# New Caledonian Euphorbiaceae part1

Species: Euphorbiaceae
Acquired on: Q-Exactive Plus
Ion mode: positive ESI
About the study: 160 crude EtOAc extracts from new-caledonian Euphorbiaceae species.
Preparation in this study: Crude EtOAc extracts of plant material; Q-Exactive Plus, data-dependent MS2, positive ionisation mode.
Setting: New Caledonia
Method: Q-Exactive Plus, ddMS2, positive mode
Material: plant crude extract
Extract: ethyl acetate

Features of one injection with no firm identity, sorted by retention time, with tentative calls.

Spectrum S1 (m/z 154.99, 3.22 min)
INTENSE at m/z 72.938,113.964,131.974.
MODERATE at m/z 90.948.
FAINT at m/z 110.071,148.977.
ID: Reads as inorganic or metal-containing ion.

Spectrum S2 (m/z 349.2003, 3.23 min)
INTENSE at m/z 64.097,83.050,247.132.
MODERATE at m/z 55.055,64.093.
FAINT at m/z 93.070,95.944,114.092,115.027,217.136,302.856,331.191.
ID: Fragments with one fitting formula: 114.092 C6H12NO+, 93.070 C7H9+, 83.050 C5H7O+, 55.055 C4H7+. No confident formula. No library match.

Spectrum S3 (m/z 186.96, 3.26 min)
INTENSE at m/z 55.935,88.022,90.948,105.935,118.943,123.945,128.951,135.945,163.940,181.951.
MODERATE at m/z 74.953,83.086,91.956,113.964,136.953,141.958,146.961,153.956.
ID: Reads as inorganic or metal-containing ion.

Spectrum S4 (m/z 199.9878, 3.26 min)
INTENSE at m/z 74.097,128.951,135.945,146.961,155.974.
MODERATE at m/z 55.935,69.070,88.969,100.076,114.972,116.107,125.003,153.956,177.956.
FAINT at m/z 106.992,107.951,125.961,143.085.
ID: Reads as iron adduct ion (FeC5H8N2O3+).

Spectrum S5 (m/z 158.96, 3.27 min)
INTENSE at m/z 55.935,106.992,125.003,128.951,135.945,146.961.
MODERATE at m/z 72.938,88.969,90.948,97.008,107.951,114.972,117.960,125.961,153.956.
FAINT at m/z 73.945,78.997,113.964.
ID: Reads as inorganic or metal-containing ion.

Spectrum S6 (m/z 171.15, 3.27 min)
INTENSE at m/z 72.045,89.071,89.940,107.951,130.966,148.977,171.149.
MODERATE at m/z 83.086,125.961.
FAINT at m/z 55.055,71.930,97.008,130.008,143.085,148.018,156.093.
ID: Fragments with one fitting formula: 89.071 C3H9N2O+, 83.086 C6H11+, 72.045 C3H6NO+. No confident formula. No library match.

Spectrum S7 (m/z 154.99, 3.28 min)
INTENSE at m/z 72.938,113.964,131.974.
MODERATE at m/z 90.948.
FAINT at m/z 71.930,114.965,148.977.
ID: Reads as inorganic or metal-containing ion.

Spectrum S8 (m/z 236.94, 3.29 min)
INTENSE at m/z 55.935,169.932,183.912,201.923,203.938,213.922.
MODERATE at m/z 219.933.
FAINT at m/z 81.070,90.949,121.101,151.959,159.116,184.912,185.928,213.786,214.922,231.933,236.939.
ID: Reads as inorganic or metal-containing ion.

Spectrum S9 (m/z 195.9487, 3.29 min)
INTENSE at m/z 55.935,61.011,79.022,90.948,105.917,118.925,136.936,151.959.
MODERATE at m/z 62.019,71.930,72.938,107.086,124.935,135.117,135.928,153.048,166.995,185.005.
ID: Reads as inorganic or metal-containing ion.

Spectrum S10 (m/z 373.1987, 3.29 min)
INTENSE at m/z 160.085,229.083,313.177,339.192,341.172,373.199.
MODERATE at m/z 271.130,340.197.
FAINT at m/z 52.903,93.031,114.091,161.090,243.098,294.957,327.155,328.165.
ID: Fragments with one fitting formula: 114.091 C6H12NO+. No confident formula. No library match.

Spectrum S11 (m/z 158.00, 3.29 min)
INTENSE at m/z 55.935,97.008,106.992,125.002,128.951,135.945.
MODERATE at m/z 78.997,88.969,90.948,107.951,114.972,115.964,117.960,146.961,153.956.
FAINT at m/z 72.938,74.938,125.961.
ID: Reads as inorganic or metal-containing ion.

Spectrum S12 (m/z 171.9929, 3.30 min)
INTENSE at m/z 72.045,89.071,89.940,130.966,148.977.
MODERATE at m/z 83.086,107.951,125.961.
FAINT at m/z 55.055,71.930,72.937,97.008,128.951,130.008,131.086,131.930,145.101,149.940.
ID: Reads as inorganic or metal-containing ion.

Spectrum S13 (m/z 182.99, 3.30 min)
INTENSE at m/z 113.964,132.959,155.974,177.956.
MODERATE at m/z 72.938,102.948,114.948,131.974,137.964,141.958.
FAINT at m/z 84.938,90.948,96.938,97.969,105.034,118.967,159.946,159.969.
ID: Reads as inorganic or metal-containing ion.

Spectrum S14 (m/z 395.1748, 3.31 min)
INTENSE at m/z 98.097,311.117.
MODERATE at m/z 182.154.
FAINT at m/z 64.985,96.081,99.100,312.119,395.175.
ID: Fragments with one fitting formula: 98.097 C6H12N+. No confident formula. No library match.

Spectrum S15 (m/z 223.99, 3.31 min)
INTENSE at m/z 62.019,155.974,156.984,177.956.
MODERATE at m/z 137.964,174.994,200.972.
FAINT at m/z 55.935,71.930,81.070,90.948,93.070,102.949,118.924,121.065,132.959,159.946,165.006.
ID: Reads as inorganic or metal-containing ion.

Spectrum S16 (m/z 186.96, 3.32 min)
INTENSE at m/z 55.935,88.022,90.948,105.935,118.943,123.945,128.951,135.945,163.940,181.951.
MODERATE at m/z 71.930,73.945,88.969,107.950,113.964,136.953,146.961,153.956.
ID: Reads as inorganic or metal-containing ion.

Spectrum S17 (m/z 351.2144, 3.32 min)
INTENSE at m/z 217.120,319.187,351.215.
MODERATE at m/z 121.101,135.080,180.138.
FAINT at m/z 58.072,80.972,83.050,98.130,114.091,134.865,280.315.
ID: Fragments with one fitting formula: 135.080 C9H11O+, 114.091 C6H12NO+, 83.050 C5H7O+. No confident formula. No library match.

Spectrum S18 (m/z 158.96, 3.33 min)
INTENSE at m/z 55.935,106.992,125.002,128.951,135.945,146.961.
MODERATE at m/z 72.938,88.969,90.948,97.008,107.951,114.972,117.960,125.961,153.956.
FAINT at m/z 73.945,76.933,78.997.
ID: Reads as inorganic or metal-containing ion.

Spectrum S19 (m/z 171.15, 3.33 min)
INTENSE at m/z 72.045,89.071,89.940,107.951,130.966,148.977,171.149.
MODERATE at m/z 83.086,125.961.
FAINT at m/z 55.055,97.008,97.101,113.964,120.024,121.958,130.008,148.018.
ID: Fragments with one fitting formula: 89.071 C3H9N2O+, 83.086 C6H11+, 72.045 C3H6NO+, 55.055 C4H7+. No confident formula. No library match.

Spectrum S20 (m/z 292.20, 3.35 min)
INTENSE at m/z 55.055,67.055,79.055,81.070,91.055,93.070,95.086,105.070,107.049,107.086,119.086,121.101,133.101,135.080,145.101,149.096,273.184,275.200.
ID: Ion formula probably C18H27O3+. What was isolated is the M+1 isotope of that ion.

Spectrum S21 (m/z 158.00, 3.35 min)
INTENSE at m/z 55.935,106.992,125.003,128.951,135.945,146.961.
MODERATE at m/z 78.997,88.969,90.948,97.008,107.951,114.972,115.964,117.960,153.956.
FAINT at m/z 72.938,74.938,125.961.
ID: Reads as inorganic or metal-containing ion.

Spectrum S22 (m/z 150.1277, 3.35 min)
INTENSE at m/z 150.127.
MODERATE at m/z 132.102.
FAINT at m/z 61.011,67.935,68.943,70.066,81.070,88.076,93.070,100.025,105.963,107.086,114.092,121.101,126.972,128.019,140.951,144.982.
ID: Fragments with one fitting formula: 107.086 C8H11+, 93.070 C7H9+, 81.070 C6H9+, 70.066 C4H8N+. Possible markers: 70.066 (proline immonium). No confident formula. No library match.

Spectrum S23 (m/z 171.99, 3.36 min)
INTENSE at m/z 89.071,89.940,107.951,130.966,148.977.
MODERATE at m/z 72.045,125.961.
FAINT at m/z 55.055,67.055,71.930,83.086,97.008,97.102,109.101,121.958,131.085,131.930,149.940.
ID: Reads as inorganic or metal-containing ion.

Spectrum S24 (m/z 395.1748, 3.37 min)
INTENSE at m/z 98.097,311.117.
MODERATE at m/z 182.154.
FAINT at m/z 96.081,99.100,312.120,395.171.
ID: Fragments with one fitting formula: 98.097 C6H12N+. No confident formula. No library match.

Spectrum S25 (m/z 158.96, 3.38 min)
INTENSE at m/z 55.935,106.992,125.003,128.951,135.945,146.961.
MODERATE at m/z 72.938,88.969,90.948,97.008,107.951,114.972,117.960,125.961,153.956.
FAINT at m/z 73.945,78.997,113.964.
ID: Reads as inorganic or metal-containing ion.
